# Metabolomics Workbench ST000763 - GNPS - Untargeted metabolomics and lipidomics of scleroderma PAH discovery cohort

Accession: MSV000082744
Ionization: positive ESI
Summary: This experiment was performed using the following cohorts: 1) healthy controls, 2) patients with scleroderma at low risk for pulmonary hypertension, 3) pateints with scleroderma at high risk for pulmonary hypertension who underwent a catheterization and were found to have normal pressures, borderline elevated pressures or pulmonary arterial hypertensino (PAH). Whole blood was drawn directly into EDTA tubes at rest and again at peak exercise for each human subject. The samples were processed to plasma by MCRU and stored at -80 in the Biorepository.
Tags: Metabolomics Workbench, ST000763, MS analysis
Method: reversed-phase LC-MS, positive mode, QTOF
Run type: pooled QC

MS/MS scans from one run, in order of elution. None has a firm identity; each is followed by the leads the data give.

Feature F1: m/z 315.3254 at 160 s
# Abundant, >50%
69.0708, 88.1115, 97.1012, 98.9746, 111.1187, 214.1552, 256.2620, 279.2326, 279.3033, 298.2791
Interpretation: Ion formula C20H43O2+; adduct and structure open. A better scan would help confirm this.

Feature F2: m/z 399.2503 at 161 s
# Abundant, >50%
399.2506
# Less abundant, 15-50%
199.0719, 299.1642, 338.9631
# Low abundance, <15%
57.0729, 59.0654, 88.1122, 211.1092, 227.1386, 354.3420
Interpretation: Tentative composition C18H40O7P+. A better scan would help confirm this.

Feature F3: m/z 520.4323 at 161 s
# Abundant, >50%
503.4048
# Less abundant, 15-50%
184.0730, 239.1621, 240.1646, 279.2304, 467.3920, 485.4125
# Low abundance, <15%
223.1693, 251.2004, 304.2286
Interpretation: Precursor loses NH3 to 503.4048. Tentative formulas, best first: C27H58N3O6+, score 0.09. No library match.

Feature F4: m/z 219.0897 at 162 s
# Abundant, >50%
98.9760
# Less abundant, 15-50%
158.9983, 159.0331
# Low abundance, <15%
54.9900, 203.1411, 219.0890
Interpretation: Reads as metal adduct ion.

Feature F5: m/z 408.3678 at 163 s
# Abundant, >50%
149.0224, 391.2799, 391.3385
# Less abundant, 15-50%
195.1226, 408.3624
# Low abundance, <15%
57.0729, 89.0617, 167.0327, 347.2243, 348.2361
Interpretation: Tentative composition C22H50NO5+. This ion alone may not settle the call.

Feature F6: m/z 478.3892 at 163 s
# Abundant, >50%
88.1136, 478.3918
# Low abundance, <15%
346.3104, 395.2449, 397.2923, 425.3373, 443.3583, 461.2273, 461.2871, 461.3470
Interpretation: Ion formula C29H52NO4+; adduct and structure open. A better scan would help confirm this.

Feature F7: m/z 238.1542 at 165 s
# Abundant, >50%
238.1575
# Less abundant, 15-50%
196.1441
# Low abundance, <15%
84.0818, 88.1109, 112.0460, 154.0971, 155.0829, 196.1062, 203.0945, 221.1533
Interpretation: Precursor loses C2H2O to 196.1441. Fragments with one fitting formula: 154.0971 C7H12N3O+, 84.0818 C5H10N+. Formula: undetermined. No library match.

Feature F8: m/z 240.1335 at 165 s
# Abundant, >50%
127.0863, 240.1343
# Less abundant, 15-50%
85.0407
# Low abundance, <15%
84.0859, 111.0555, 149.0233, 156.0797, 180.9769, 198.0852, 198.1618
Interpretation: Fragments with one fitting formula: 111.0555 C5H7N2O+, 85.0407 C3H5N2O+. Tentative formulas, best first: C11H18N3O3+, score 0.10. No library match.

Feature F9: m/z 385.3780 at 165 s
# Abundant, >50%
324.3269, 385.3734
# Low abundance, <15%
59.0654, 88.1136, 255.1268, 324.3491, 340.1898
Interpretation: Tentative formulas, best first: C23H49N2O2+, score 0.32. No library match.

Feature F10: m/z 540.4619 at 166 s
# Abundant, >50%
505.4250 [C32H57O4+ (H2O + NH3 lost)], 523.4316
# Less abundant, 15-50%
469.4097, 487.4142 [C32H55O3+ (2 H2O + NH3 lost)]
# Low abundance, <15%
184.0746, 237.1835, 263.2426, 279.2327 [C18H31O2+], 459.4024 [C27H55O5+ (C5H7N lost)], 477.3995
Interpretation: Tentative composition C32H62NO5+.

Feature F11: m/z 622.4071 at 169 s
# Abundant, >50%
622.4064 [precursor]
# Less abundant, 15-50%
184.0728 [C5H15NO4P+]
# Low abundance, <15%
340.2598, 342.2571, 506.2880, 559.4744, 562.2363, 562.3882, 577.4797, 620.4233
Interpretation: Probably PC 23:1;O, C31H60NO9P, as [M+H]+.

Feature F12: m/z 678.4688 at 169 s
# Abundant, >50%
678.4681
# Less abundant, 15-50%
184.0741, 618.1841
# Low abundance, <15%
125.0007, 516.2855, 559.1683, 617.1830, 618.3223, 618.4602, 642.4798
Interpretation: Tentative composition C35H69NO9P+.

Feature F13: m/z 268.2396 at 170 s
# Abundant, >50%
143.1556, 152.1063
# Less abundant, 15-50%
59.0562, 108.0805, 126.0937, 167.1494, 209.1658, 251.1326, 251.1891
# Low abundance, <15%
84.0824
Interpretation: Precursor loses C3H9N to 209.1658. Fragments with one fitting formula: 108.0805 C7H10N+. Formula: undetermined. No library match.

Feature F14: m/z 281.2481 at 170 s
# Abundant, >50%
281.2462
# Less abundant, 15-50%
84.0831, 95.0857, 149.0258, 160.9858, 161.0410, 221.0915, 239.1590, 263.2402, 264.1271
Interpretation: Tentative composition C18H33O2+.

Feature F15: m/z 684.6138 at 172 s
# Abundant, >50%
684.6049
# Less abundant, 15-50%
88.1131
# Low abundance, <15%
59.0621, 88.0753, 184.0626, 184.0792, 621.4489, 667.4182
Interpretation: Fragments with one fitting formula: 88.1131 C5H14N+, 88.0753 C4H10NO+. Formula: undetermined. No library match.

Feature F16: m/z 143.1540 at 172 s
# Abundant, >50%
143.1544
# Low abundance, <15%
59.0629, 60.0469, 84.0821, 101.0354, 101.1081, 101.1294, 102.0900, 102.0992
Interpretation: Tentative composition C8H19N2+. This ion alone may not settle the call.

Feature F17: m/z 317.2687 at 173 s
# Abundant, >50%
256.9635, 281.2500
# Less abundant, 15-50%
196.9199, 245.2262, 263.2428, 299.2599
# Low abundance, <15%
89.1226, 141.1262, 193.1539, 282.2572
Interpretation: Likely formula C18H36O4 ([M+H]+, ion C18H37O4+).

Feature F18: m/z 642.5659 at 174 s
# Abundant, >50%
642.5654 [precursor]
# Less abundant, 15-50%
281.2480 [C18H33O2+]
# Low abundance, <15%
245.2266 [C18H29+], 263.2379 [C18H31O+], 299.2594 [C18H35O3+], 317.2698 [C18H37O4+], 361.2334, 362.2360, 579.5002 [C36H67O5+ (C2H9NO lost)], 597.5051
Interpretation: Tentative composition C38H76NO6+.
Possible structures for C38H72O6 [M+NH4]+ (probability): 4,7-di(decanoyloxy)octyl decanoate, CCCCCCCCCC(=O)OCCCC(CCC(C)OC(=O)CCCCCCCCC)OC(=O)CCCCCCCCC, p=0.07; octyl 9,10-di(hexanoyloxy)octadecanoate, CCCCCCCCOC(=O)CCCCCCCC(OC(=O)CCCCC)C(CCCCCCCC)OC(=O)CCCCC, p=0.04; not listed, p=0.89

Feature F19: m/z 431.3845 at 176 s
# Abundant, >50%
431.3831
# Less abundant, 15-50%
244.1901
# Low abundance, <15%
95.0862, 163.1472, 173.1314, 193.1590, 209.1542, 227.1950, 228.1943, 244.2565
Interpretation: Fragments with one fitting formula: 95.0862 C7H11+. Formula: undetermined. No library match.

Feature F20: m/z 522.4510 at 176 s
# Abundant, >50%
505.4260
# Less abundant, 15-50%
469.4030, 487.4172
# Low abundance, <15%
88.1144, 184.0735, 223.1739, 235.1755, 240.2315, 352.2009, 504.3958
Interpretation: Precursor loses NH3 to 505.4260, H2O + NH3 to 487.4172. Tentative formulas, best first: C32H60NO4+, score 0.86. Under C32H60NO4+: fragment formulas: 505.4260 C32H57O4+, 487.4172 C32H55O3+, 469.4030 C32H53O2+, 240.2315 C15H30NO+. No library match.

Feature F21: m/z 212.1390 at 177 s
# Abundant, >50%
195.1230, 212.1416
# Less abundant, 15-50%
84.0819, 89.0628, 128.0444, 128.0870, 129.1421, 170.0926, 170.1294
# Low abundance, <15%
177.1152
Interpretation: Precursor loses C2H2O to 170.1294, C3H6 to 170.0926. Fragments with one fitting formula: 84.0819 C5H10N+. Formula: undetermined. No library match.

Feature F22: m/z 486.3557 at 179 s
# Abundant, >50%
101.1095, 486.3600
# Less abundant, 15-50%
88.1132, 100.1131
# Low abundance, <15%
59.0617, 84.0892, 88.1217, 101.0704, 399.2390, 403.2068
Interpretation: Fragments with one fitting formula: 101.0704 C4H9N2O+, 100.1131 C6H14N+, 88.1132 C5H14N+. Formula: undetermined. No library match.

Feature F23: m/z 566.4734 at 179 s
# Abundant, >50%
531.4435 [C34H59O4+ (H2O + NH3 lost)], 549.4515 [C34H61O5+ (NH3 lost)], 566.4759 [precursor]
# Less abundant, 15-50%
495.4225 [C34H55O2+ (H9NO3 lost)], 513.4268, 548.3837, 548.4465 [C34H60O5+•]
# Low abundance, <15%
237.1830, 506.3217, 521.4368
Interpretation: Tentative composition C34H64NO5+. A better scan would help confirm this.

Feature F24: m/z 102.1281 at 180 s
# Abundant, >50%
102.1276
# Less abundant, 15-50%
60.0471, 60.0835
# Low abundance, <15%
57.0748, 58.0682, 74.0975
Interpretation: Tentative composition C6H16N+.

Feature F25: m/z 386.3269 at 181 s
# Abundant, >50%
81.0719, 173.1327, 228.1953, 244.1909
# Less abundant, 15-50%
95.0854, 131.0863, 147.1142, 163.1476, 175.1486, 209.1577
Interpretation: Tentative formulas, best first: C22H44NO4+, score 0.66. If right, neutral C22H43NO4, [M+H]+. Under C22H44NO4+: fragment formulas: 244.1909 C13H26NO3+, 228.1953 C13H26NO2+, 175.1486 C13H19+, 173.1327 C13H17+, 163.1476 C12H19+, 131.0863 C10H11+, 95.0854 C7H11+. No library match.

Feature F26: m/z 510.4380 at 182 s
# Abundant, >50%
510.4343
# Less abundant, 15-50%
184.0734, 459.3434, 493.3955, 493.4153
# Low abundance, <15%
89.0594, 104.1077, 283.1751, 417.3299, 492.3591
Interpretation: Fragments with one fitting formula: 104.1077 C5H14NO+, 89.0594 C4H9O2+. Formula: undetermined. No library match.

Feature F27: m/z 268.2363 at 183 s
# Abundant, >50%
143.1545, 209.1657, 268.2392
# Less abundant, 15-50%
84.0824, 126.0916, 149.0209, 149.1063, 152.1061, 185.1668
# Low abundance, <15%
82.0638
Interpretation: Fragments with one fitting formula: 143.1545 C8H19N2+. Formula: undetermined. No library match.

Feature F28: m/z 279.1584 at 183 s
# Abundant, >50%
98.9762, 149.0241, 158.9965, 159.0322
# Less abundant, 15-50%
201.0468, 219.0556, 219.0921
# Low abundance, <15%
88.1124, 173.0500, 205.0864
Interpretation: Likely calcium adduct ion: CaC10H27N2O4+.

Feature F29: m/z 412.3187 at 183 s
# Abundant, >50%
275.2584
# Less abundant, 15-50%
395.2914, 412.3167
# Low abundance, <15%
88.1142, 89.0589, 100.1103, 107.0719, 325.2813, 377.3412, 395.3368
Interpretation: Precursor loses NH3 to 395.2914. Tentative formulas, best first: C22H42N3O4+, score 0.60. If right, neutral C22H41N3O4, [M+H]+. Under C22H42N3O4+: fragment formulas: 395.2914 C22H39N2O4+, 275.2584 C16H35O3+. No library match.

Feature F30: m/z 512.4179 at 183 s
# Abundant, >50%
512.4194 [precursor]
# Less abundant, 15-50%
327.2030 [C14H31O8+], 495.3986
# Low abundance, <15%
133.0868 [C6H13O3+], 177.1138, 221.1433, 223.1687 [C14H23O2+], 259.1699 [C17H23O2+], 495.3726, 495.4400
Interpretation: Tentative composition C26H58NO8+. A better scan would help confirm this.
Possible structures for C26H54O8 [M+NH4]+ (probability): Dodecylheptaglycol, CCCCCCCCCCCCOCCOCCOCCOCCOCCOCCOCCO, p=0.25; CCCCCCOCCOCCOCCOCCOCCOCCOCCOCCCCCC, p=0.03; not listed, p=0.72

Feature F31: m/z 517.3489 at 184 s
# Abundant, >50%
517.3513 [precursor]
# Less abundant, 15-50%
193.0464 [C8H10NaO4+]
# Low abundance, <15%
132.1414, 135.0608, 237.1384, 247.1319, 347.2932, 455.3599, 457.3136, 473.3609 [C28H50NaO4+ (CO2 lost)]
Interpretation: Likely formula C29H50O6 ([M+Na]+, ion C29H50NaO6+).
Possible structures for C29H50O6 [M+Na]+ (probability): CCCCCCCCCCCCCCCCC(O)CC1CC(O)CC2(CC3OC(=O)C=CC3O2)O1 (in silico), p=0.12; not listed, p=0.88

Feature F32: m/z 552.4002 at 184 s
# Abundant, >50%
552.4012 [precursor]
# Less abundant, 15-50%
184.0733 [C5H15NO4P+]
# Low abundance, <15%
100.1146, 124.9976, 141.0471, 198.0876, 490.2056, 516.4503, 534.3892 [C28H57NO6P+ (H2O lost)], 534.4614
Interpretation: Likely formula C28H58NO7P ([M+H]+, ion C28H59NO7P+). Likely class: Glycerophospholipids. A better scan would help confirm this.
Possible structures for C28H58NO7P [M+H]+ (probability): CC(C)CCCCCCCCCCCCCC(C)CC(=O)OCC(O)COP(=O)([O-])OCC[N+](C)(C)C, p=0.10; CCCCCCCCCCCCCCCCOC(C)(C)C(COP(=O)([O-])OCC[N+](C)(C)C)OC(C)=O, p=0.04; not listed, p=0.86

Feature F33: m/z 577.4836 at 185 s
# Abundant, >50%
559.4713 [C36H63O4+ (H2O lost)], 577.4835 [precursor]
# Low abundance, <15%
277.2121, 279.2318 [C18H31O2+], 391.3531, 405.3709 [C27H49O2+], 449.3664, 477.3887, 523.4459, 541.4570
Interpretation: Tentative composition C36H65O5+. A better scan would help confirm this.
Possible structures for C36H64O5 [M+H]+ (probability): CC1CC(C)(C)C2CCC3(C)C(CCC4C5(C)CCC(C(C)C(O)CC(O)C(O)C(O)CO)C5CCC43C)C2(C)C1, p=0.06; CC1CC(C)(C)C2CCC3(C)C(CCC4C5(C)CCC(C(C)CC(O)C(O)C(O)C(O)CO)C5CCC43C)C2(C)C1, p=0.03; CCOC(O)CC1CCC(C2CCC(C)C3C(O)C4C(C)C5(C)C(O)C(C(C)O)C(C)CC5(C)CC4(C)CC23)CC1, p=0.03; not listed, p=0.88

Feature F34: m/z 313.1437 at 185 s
# Abundant, >50%
91.0551 [C7H7+], 149.0238 [C8H5O3+]
# Less abundant, 15-50%
205.0839, 313.1445 [precursor]
# Low abundance, <15%
65.0401, 121.0328, 212.1327, 239.0654, 254.1188, 296.1624
Interpretation: Likely Benzyl butyl phthalate, CCCCOC(=O)c1ccccc1C(=O)OCc1ccccc1 or a close isomer (C19H20O4, [M+H]+). Likely class: Benzene and substituted derivatives. A better scan would help confirm this.
Possible structures for C19H20O4 [M+H]+ (probability): Benzyl butyl phthalate, CCCCOC(=O)c1ccccc1C(=O)OCc1ccccc1, p=0.80; not listed, p=0.20
